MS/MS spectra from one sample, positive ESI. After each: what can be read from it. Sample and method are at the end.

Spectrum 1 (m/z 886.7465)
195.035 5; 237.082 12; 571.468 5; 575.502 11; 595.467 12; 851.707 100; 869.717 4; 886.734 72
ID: The ion is C55H100NO7+. tR 536 s.

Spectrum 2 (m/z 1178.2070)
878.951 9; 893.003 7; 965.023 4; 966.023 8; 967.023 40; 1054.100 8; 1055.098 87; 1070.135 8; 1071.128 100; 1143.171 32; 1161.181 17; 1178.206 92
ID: Neutral losses: NH3 to 1161.181, H2O + NH3 to 1143.171. tR 537 s.

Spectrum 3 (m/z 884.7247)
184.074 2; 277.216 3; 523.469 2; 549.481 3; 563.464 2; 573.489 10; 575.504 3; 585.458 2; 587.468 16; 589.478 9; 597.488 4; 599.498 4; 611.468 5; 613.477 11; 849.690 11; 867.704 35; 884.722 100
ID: Neutral losses: NH3 to 867.704, H2O + NH3 to 849.690. tR 539 s.

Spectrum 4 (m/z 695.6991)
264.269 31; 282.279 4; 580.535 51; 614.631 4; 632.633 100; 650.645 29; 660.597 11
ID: Best ion formula, uncertain: C44H91N2O3+. Estimated probability 0.69. tR 540 s.
Assigned peaks: 264.269: C18H34N+ | 282.279: C18H36NO+ | 632.633: C42H82NO2+ (C2H9NO lost) | 650.645: C42H84NO3+ (C2H7N lost)

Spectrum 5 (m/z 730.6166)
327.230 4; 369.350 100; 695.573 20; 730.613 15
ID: Probably CE 22:6;O, C49H76O3, as [M+NH4]+. Estimated probability 0.85. tR 553 s.
Assigned peaks: 327.230: C22H31O2+ | 369.350: C27H45+ | 695.573: C49H75O2+ (H2O + NH3 lost) | 730.613: precursor

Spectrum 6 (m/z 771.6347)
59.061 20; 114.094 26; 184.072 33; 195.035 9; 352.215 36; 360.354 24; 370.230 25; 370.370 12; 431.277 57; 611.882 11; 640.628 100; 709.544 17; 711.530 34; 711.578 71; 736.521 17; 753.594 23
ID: Best ion formula, uncertain: C44H88N2O6P+. This scan alone may not settle the call. tR 556 s.

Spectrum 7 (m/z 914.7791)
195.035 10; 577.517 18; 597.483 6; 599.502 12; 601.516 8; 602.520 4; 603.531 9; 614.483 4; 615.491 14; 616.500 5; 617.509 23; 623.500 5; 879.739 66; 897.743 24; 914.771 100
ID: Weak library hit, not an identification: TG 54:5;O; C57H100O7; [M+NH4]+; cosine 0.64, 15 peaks. tR 559 s.

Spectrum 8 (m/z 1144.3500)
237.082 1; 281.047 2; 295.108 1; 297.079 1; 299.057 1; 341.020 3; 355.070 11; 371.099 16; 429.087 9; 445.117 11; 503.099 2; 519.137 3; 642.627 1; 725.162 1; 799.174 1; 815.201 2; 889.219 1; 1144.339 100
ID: Likely siloxane background ion. Estimated probability 0.95. tR 560 s.

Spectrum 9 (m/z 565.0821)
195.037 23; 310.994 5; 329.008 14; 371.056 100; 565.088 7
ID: Tentative formulas, best first: C27H22N2O8PS+ (score 0.13, explains 100%). tR 560 s.

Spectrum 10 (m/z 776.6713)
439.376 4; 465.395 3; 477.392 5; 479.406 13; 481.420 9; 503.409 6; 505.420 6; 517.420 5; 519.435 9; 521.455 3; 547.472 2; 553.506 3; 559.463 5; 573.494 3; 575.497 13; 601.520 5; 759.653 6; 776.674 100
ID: The ion is C48H90NO6+. Class: Glycerolipids. Estimated probability 0.92. tR 574 s.
Assigned peaks: 439.376: C27H51O4+ | 465.395: C29H53O4+ | 477.392: C30H53O4+ | 503.409: C32H55O4+ | 521.455: C33H61O4+ | 547.472: C35H63O4+ | 559.463: C35H61NO4+• | 601.520: C39H69O4+ | 759.653: C48H87O6+ (NH3 lost) | 776.674: precursor

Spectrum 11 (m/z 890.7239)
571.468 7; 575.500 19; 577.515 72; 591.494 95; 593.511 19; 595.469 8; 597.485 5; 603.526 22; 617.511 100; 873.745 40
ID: Best ion formula, uncertain: C57H96NO6+. This scan alone may not settle the call. tR 575 s.

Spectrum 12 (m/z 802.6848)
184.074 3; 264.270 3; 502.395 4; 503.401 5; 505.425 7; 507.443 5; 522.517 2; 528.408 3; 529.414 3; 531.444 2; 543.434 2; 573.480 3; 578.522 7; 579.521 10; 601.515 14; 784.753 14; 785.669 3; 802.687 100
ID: Best ion formula, uncertain: C50H92NO6+. This scan alone may not settle the call. tR 579 s.

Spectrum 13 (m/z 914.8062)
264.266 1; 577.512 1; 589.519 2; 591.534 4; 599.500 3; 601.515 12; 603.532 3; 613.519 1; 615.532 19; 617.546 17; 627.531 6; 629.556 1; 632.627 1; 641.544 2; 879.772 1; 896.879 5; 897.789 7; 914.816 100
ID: Best ion formula, uncertain: C58H106NO6+. What was isolated is the M+2 isotope of that ion. tR 637 s.

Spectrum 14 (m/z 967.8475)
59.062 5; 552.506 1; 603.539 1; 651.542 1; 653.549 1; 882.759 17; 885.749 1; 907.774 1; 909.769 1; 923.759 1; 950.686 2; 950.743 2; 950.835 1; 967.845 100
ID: Best ion formula, uncertain: C61H111N2O6+. Another ion of the same compound would help confirm this. Estimated probability 0.81. tR 639 s.
Assigned peaks: 882.759: C56H100NO6+ (C5H11N lost) | 907.774: C59H103O6+ (C2H8N2 lost) | 909.769: C57H101N2O6+ (C4H10 lost) | 967.845: precursor

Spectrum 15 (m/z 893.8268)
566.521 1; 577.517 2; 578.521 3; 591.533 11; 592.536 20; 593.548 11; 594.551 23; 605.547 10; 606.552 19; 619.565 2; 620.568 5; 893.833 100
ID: Best ion formula, uncertain: C55H109N2O6+. Another ion of the same compound would help confirm this. tR 654 s.

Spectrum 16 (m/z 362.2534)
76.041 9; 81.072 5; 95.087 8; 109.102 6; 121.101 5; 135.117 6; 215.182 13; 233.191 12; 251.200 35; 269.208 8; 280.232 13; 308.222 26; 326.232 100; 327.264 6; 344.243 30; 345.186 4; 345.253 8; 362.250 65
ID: Neutral losses: H2O to 344.243, 2 H2O to 326.232, 3 H2O to 308.222. Tentative formulas, best first: C18H36NO6+ (score 0.91, explains 59%). Top candidate: [M+H]+ of C18H35NO6. If C18H36NO6+: main product ions: 344.243 C18H34NO5+, 326.232 C18H32NO4+, 308.222 C18H30NO3+, 251.200 C16H27O2+, 233.191 C16H25O+, 135.117 C10H15+, 121.101 C9H13+, 109.102 C8H13+. tR 678 s.

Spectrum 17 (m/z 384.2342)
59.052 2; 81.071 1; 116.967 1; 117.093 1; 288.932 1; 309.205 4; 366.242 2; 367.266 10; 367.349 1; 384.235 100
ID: The ion is C18H35NNaO6+. Another ion of the same compound would help confirm this. tR 678 s.

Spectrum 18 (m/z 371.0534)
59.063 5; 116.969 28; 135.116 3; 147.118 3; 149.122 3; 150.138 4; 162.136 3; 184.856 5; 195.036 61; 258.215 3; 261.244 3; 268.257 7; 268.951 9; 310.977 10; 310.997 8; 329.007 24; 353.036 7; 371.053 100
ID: Likely metal adduct ion. Estimated probability 0.78. tR 680 s.

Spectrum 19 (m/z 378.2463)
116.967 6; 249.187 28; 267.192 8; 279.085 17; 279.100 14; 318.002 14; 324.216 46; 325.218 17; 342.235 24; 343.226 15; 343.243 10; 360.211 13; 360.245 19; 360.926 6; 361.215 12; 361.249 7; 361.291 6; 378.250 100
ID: Neutral losses: 3 H2O to 324.216. tR 680 s.

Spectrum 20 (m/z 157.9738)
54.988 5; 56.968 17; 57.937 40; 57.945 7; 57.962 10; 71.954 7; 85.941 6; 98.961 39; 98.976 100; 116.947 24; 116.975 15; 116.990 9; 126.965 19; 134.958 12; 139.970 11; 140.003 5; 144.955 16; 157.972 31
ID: Likely inorganic or metal-containing ion. Estimated probability 0.80. tR 682 s.

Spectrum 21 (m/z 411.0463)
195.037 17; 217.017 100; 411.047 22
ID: Tentative formulas, best first: C11H17N4O9P2+ (score 0.28, explains 100%). tR 685 s.

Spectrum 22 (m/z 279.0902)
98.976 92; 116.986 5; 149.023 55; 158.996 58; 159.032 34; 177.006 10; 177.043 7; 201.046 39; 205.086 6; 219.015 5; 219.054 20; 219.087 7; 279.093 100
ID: Likely metal adduct ion. Estimated probability 0.56. tR 705 s.

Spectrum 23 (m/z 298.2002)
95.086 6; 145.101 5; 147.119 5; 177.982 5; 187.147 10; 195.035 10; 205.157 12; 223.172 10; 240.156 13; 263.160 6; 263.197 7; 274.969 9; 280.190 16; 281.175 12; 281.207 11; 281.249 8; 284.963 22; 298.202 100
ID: Neutral losses: NH3 to 281.175, H2O to 280.190. By mass alone: 95.086 C7H11+. tR 726 s.

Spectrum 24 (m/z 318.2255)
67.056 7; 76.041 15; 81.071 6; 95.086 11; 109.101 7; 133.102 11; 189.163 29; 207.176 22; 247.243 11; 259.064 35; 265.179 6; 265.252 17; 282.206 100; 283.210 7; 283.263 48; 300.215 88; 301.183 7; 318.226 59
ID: Best ion formula, uncertain: C16H32NO5+. Estimated probability 0.58. tR 767 s.
Assigned peaks: 95.086: C7H11+ | 109.101: C8H13+ | 133.102: C10H13+ | 189.163: C14H21+ | 265.179: C16H25O3+ (2 H2O + NH3 lost) | 282.206: C16H28NO3+ (2 H2O lost) | 300.215: C16H30NO4+ (H2O lost) | 318.226: precursor

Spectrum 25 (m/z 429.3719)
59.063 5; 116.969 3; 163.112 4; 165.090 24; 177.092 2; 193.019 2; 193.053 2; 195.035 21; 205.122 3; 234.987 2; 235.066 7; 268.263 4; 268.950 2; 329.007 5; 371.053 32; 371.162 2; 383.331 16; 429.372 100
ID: Best ion formula, uncertain: C29H49O2+. This spectrum alone may not be enough to confirm it. tR 771 s.

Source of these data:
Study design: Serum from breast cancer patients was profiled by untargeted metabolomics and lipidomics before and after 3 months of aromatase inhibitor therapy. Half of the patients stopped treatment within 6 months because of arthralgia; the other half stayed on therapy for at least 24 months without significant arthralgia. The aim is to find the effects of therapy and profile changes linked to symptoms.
Run type: pooled QC
Method: positive mode
Dataset: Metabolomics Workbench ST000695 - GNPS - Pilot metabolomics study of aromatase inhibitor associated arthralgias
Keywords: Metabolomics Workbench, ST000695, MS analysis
